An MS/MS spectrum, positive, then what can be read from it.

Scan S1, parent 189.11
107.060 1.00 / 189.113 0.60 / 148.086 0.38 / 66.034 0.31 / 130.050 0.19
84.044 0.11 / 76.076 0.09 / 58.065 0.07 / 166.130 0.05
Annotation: By mass alone: 130.050 C5H8NO3+, 107.060 C6H7N2+, 66.034 C4H4N+, 58.065 C3H8N+. Retention time: 9.0 min.

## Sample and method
Organism or sample type: Homo sapiens
Instrument: Q Exactive
Preparation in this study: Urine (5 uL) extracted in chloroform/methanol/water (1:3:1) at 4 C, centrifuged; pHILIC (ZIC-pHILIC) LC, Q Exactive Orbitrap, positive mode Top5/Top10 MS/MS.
Sample metadata: smoking: Smoker; clinical group: resistant hypertension patients; method: pHILIC, Q Exactive, positive mode MS/MS; material: urine; extract: chloroform/methanol/water (1:3:1)
Title: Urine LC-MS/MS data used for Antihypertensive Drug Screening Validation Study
